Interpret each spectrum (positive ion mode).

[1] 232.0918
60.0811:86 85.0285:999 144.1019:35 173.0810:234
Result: Small ions: 85.0285 C4H5O2+, 60.0811 C3H10N+. Often a marker: 85.0285 (the acylcarnitine marker); isomers are possible. No confident formula. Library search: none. The spectrum may be mixed. It comes off at 3.8 min. CE 32.

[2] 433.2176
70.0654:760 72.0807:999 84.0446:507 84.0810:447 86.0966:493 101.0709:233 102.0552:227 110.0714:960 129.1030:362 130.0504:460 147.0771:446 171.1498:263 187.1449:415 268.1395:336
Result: Small ions: 171.1498 C9H19N2O+, 147.0771 C5H11N2O3+, 130.0504 C5H8NO3+, 110.0714 C5H8N3+, 102.0552 C4H8NO2+, 101.0709 C4H9N2O+, 86.0966 C5H12N+, 84.0810 C5H10N+, 84.0446 C4H6NO+, 72.0807 C4H10N+, 70.0654 C4H8N+. Often a marker: 110.0714 (histidine immonium), 86.0966 (leucine or isoleucine immonium), 84.0810 (lysine or pipecolate immonium); isomers are possible. No confident formula. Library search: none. The spectrum may be mixed. It comes off at 3.8 min. CE 32.

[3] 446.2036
84.0444:36 84.0810:53[C5H10N+] 86.0962:31 110.0715:427[C5H8N3+] 129.1022:94[C6H13N2O+] 136.0755:106[C8H10NO+] 156.0770:999[C6H10N3O2+] 162.0916:111[C10H12NO+] 219.1128:106[C12H15N2O2+] 263.1388:145[C14H19N2O3+] 341.1217:33 402.1765:190[C19H24N5O5+ loss of C2H4O] 446.2012:221[C21H28N5O6+ precursor]
Result: Best ion formula, uncertain: C21H28N5O6+. (p = 0.51). It comes off at 3.7 min. CE 32.

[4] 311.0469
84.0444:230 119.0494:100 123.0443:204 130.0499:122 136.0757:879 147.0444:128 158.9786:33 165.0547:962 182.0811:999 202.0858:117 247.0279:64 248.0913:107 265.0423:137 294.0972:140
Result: Small ions: 130.0499 C5H8NO3+, 84.0444 C4H6NO+. Often a marker: 84.0444 (glutamate or glutamine fragment); isomers are possible. No confident formula. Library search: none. The spectrum may be mixed. It comes off at 3.8 min. CE 32.

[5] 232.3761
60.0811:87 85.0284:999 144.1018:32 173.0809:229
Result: No confident formula. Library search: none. The spectrum may be mixed. It comes off at 3.7 min. CE 32.

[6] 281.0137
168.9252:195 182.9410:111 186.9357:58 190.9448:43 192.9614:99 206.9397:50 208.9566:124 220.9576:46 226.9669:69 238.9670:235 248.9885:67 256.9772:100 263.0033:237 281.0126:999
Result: Likely inorganic or metal-containing ion. (p = 0.80). It comes off at 3.8 min. CE 32.

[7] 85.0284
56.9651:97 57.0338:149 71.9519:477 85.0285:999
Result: Best ion formula, uncertain: C4H5O2+. Another ion of the same compound would help confirm this. It comes off at 3.8 min. CE 32.

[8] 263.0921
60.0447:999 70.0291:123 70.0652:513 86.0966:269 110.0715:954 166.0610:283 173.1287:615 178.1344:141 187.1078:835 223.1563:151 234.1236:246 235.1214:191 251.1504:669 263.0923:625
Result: Small ions: 110.0715 C5H8N3+, 86.0966 C5H12N+, 70.0652 C4H8N+, 70.0291 C3H4NO+, 60.0447 C2H6NO+. Often a marker: 110.0715 (histidine immonium), 86.0966 (leucine or isoleucine immonium), 70.0652 (proline immonium); isomers are possible. No confident formula. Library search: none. The spectrum may be mixed. It comes off at 3.8 min. CE 32.

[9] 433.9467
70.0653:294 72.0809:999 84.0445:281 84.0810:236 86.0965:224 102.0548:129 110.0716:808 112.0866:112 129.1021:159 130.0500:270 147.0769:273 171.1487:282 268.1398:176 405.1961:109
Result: Small ions: 147.0769 C5H11N2O3+, 130.0500 C5H8NO3+, 129.1021 C6H13N2O+, 112.0866 C5H10N3+, 110.0716 C5H8N3+, 102.0548 C4H8NO2+, 86.0965 C5H12N+, 84.0810 C5H10N+, 84.0445 C4H6NO+, 72.0809 C4H10N+, 70.0653 C4H8N+. Often a marker: 110.0716 (histidine immonium), 86.0965 (leucine or isoleucine immonium), 84.0810 (lysine or pipecolate immonium); isomers are possible. No confident formula. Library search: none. It comes off at 3.8 min. CE 32.

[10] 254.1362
107.0104:54[C4H4NaO2+] 120.0808:107[C8H10N+] 121.0842:198 195.0629:999[C8H12NaO4+ loss of C3H9N] 254.1356:134[C11H21NNaO4+ precursor]
Result: Best ion formula, uncertain: C11H21NNaO4+. (p = 0.67). It comes off at 3.7 min. CE 32.

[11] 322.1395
60.0447:56[C2H6NO+] 116.0344:92[C4H6NO3+] 120.0809:999[C8H10N+] 173.0556:137[C6H9N2O4+] 203.0664:267[C7H11N2O5+] 207.1132:142[C11H15N2O2+] 235.1077:496[C12H15N2O3+ loss of C3H5NO2] 322.1395:325[C15H20N3O5+ precursor]
Result: Best ion formula, uncertain: C15H20N3O5+. (p = 0.87). It comes off at 3.7 min. CE 32.

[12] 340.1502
60.0447:43[C2H6NO+] 87.0553:81[C3H7N2O+] 120.0809:408[C8H10N+] 144.0811:60[C10H10N+] 162.0914:129[C10H12NO+] 207.1128:999[C11H15N2O2+] 235.1078:211[C12H15N2O3+] 322.1401:50[C15H20N3O5+ loss of H2O]
Result: Tentatively Ser-Phe-Ser, NC(CO)C(=O)NC(Cc1ccccc1)C(=O)NC(CO)C(=O)O or a related isomer (C15H21N3O6, [M+H]+). Class: Polypeptides. (p = 0.64). It comes off at 3.7 min. CE 32.
Chance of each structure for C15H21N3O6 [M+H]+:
  Ser-Phe-Ser, NC(CO)C(=O)NC(Cc1ccccc1)C(=O)NC(CO)C(=O)O (64%)
  Phe-Ser-Ser, NC(Cc1ccccc1)C(=O)NC(CO)C(=O)NC(CO)C(=O)O (3%)
  something else (33%)

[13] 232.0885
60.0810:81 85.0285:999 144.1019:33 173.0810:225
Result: No confident formula. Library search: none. The spectrum may be mixed. It comes off at 3.7 min. CE 32.

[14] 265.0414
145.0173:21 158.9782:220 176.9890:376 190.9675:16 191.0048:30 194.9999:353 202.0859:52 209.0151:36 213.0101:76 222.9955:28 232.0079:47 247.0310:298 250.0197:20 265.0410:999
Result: Mass differences fit H2O to 247.0310. Tentative formulas, best first: C16H10O2P+, score 0.38. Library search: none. It comes off at 3.8 min. CE 32.

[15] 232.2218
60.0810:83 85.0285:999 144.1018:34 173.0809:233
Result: No confident formula. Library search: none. The spectrum may be mixed. It comes off at 3.7 min. CE 32.

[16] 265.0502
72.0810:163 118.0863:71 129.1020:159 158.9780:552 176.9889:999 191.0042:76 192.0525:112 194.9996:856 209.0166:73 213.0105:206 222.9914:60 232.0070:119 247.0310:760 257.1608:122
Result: Small ions: 129.1020 C6H13N2O+, 118.0863 C5H12NO2+, 72.0810 C4H10N+. No confident formula. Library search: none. The spectrum may be mixed. It comes off at 3.8 min. CE 32.

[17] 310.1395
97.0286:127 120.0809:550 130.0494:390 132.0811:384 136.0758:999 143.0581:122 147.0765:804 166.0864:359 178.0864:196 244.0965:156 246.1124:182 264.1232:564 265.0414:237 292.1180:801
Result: Small ions: 147.0765 C5H11N2O3+, 136.0758 C8H10NO+, 132.0811 C9H10N+, 130.0494 C5H8NO3+, 120.0809 C8H10N+, 97.0286 C5H5O2+. Often a marker: 136.0758 (tyrosine immonium), 120.0809 (phenylalanine immonium); isomers are possible. No confident formula. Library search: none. The spectrum may be mixed. It comes off at 3.8 min. CE 32.

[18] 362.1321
82.0263:50[C2H5NNaO+] 84.0814:34[C5H10N+] 110.0715:60[C5H8N3+] 128.0319:126[C3H7NNaO3+] 136.0863:21[C7H10N3+] 156.0766:21[C6H10N3O2+] 198.0534:50[C10H9NNaO2+] 225.1232:17[C11H17N2O3+] 229.0947:87[C11H14N2NaO2+] 257.0894:137[C12H14N2NaO3+] 275.1006:146[C12H16N2NaO4+ loss of C3H5NO2] 332.1200:48 344.1208:85[C15H19N3NaO5+ loss of H2O] 362.1318:999[C15H21N3NaO6+ precursor]
Result: Tentatively Ser-Phe-Ser, NC(CO)C(=O)NC(Cc1ccccc1)C(=O)NC(CO)C(=O)O or a related isomer (C15H21N3O6, [M+Na]+). Class: Polypeptides. (p = 0.66). It comes off at 3.7 min. CE 32.
Chance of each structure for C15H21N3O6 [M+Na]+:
  Ser-Phe-Ser, NC(CO)C(=O)NC(Cc1ccccc1)C(=O)NC(CO)C(=O)O (66%)
  something else (34%)

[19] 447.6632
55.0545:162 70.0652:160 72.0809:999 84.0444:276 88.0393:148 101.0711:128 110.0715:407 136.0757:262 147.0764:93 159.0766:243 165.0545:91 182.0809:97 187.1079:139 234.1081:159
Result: Small ions: 159.0766 C6H11N2O3+, 147.0764 C5H11N2O3+, 136.0757 C8H10NO+, 110.0715 C5H8N3+, 101.0711 C4H9N2O+, 88.0393 C3H6NO2+, 84.0444 C4H6NO+, 72.0809 C4H10N+, 70.0652 C4H8N+, 55.0545 C4H7+. Often a marker: 136.0757 (tyrosine immonium), 110.0715 (histidine immonium), 84.0444 (glutamate or glutamine fragment); isomers are possible. No confident formula. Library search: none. The spectrum may be mixed. It comes off at 3.8 min. CE 32.

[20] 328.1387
55.0545:155[C4H7+] 72.0809:999[C4H10N+] 84.0447:97[C4H6NO+] 102.0548:109[C4H8NO2+] 110.0714:827 120.0805:107[C8H10N+] 132.0812:69[C9H10N+] 166.0881:74 183.1131:101 201.1235:114 264.1241:149[C14H18NO4+ loss of CH2O2 + H2O] 292.1171:204[C15H18NO5+ loss of 2 H2O] 310.1276:329[C15H20NO6+ loss of H2O] 312.1644:105
Result: Likely formula C15H21NO7 ([M+H]+, ion C15H22NO7+). Class: Carboxylic acids and derivatives. A better scan would help confirm this. (p = 0.92) The spectrum may be mixed. It comes off at 3.8 min. CE 32.
Chance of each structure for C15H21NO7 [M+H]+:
  O=CC(NC(Cc1ccccc1)C(=O)O)C(O)C(O)C(O)CO (25%)
  2-amino-4,6,7,8,9-pentahydroxy-1-phenylnonane-3,5-dione, NC(Cc1ccccc1)C(=O)C(O)C(=O)C(O)C(O)C(O)CO (6%)
  NC(Cc1ccccc1)C(=O)OC(C=O)C(O)C(O)C(O)CO (5%)
  something else (64%)

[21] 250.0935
136.0619:999[C5H6N5+] 250.0931:277[C10H12N5O3+ precursor]
Result: Best ion formula, uncertain: C10H12N5O3+. (p = 0.64). It comes off at 3.7 min. CE 32.

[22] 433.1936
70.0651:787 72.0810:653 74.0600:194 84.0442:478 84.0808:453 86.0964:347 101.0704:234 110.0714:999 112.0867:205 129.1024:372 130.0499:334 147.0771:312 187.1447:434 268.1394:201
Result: Small ions: 147.0771 C5H11N2O3+, 130.0499 C5H8NO3+, 129.1024 C6H13N2O+, 112.0867 C5H10N3+, 110.0714 C5H8N3+, 101.0704 C4H9N2O+, 86.0964 C5H12N+, 84.0808 C5H10N+, 84.0442 C4H6NO+, 74.0600 C3H8NO+, 72.0810 C4H10N+, 70.0651 C4H8N+. Often a marker: 110.0714 (histidine immonium), 86.0964 (leucine or isoleucine immonium), 84.0808 (lysine or pipecolate immonium); isomers are possible. Tentative formulas, best first: C17H29N4O9+, score 0.46; C18H33N4O4S2+, score 0.45. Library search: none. The spectrum may be mixed. It comes off at 3.8 min. CE 32.

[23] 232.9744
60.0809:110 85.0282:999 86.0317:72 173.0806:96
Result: No confident formula. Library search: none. The spectrum may be mixed. It comes off at 3.7 min. CE 32.

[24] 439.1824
83.0604:230[C4H7N2+] 84.0444:420[C4H6NO+] 136.0757:554[C8H10NO+] 165.0547:358[C9H9O3+] 167.0814:164[C8H11N2O2+] 182.0812:999[C9H12NO3+] 195.0768:213[C9H11N2O3+] 212.1029:523[C9H14N3O3+] 213.0871:158[C9H13N2O4+] 230.1136:149[C9H16N3O4+] 240.0979:297[C10H14N3O4+] 241.0823:181[C10H13N2O5+] 258.1082:195[C10H16N3O5+] 421.1719:535[C19H25N4O7+ loss of H2O]
Result: Tentatively Gln-Glu-Tyr, NC(=O)CCC(N)C(=O)NC(CCC(=O)O)C(=O)NC(Cc1ccc(O)cc1)C(=O)O or a related isomer (C19H26N4O8, [M+H]+). (p = 0.53). It comes off at 3.8 min. CE 32.
Chance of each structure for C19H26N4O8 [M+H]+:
  Gln-Glu-Tyr, NC(=O)CCC(N)C(=O)NC(CCC(=O)O)C(=O)NC(Cc1ccc(O)cc1)C(=O)O (41%)
  Glu-Gln-Tyr, NC(=O)CCC(NC(=O)C(N)CCC(=O)O)C(=O)NC(Cc1ccc(O)cc1)C(=O)O (15%)
  something else (44%)

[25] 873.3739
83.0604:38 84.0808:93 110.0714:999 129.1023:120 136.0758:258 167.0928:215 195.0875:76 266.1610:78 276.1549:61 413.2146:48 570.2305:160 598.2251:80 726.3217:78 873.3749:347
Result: Small ions: 167.0928 C7H11N4O+, 136.0758 C8H10NO+, 129.1023 C6H13N2O+, 110.0714 C5H8N3+, 84.0808 C5H10N+. Often a marker: 136.0758 (tyrosine immonium), 110.0714 (histidine immonium); isomers are possible. No confident formula. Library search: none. It comes off at 3.7 min. CE 32.

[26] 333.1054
139.0847:32 152.0319:532[C5H7NNaO3+] 158.0579:36 170.0413:72 204.0633:999[C9H11NNaO3+] 288.0848:94[C13H15NNaO5+ loss of CH3NO] 297.0858:58 315.0951:259[C14H16N2NaO5+ loss of H2O] 316.0813:39 333.1060:907[C14H18N2NaO6+ precursor]
Result: Tentatively Glutamyltyrosine, NC(CCC(=O)NC(Cc1ccc(O)cc1)C(=O)O)C(=O)O or a related isomer (C14H18N2O6, [M+Na]+). Class: Carboxylic acids and derivatives. (p = 0.66). It comes off at 3.8 min. CE 32.
Chance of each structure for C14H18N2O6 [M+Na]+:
  Glutamyltyrosine, NC(CCC(=O)NC(Cc1ccc(O)cc1)C(=O)O)C(=O)O (13%)
  NC(CCC(=O)OC(=O)C(N)Cc1ccc(O)cc1)C(=O)O (6%)
  something else (81%)

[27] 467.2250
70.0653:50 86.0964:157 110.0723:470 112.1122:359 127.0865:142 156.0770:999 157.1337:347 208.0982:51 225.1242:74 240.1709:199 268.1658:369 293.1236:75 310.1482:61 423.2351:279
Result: Mass differences fit CO2 to 423.2351. Small ions: 157.1337 C8H17N2O+, 156.0770 C6H10N3O2+, 127.0865 C6H11N2O+, 112.1122 C7H14N+, 86.0964 C5H12N+, 70.0653 C4H8N+. Often a marker: 86.0964 (leucine or isoleucine immonium); isomers are possible. Tentative formulas, best first: C20H31N6O7+, score 0.32. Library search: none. It comes off at 3.7 min. CE 32.

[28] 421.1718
70.0655:47[C4H8N+] 83.0604:559[C4H7N2+] 84.0444:90[C4H6NO+] 84.0808:94[C5H10N+] 101.0706:41[C4H9N2O+] 129.0676:43 129.1023:142[C6H13N2O+] 136.0758:41[C8H10NO+] 154.0497:55[C7H8NO3+] 212.1030:999[C9H14N3O3+] 240.0968:433 258.1085:131[C10H16N3O5+] 403.1626:50[C19H23N4O6+ loss of H2O] 421.1719:573[C19H25N4O7+ precursor]
Result: Best ion formula, uncertain: C19H25N4O7+. (p = 0.86) The spectrum may be mixed. It comes off at 3.8 min. CE 32.

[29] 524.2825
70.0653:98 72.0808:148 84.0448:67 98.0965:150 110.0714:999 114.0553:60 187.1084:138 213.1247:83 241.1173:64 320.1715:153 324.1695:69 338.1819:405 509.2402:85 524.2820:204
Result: Small ions: 114.0553 C5H8NO2+, 110.0714 C5H8N3+, 98.0965 C6H12N+, 84.0448 C4H6NO+, 72.0808 C4H10N+, 70.0653 C4H8N+. Often a marker: 110.0714 (histidine immonium); isomers are possible. No confident formula. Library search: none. The spectrum may be mixed. It comes off at 3.8 min. CE 32.

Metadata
Organism or sample type: Homo sapiens
MS platform: Thermo Q Exactive HF-X Orbitrap
Preparation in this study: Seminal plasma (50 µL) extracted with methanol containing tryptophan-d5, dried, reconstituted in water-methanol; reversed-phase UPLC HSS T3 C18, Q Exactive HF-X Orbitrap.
Sample: birth outcome: Not-live birth; clinical group: low semen quality; material: seminal plasma; seminal quality: LSQ
Study: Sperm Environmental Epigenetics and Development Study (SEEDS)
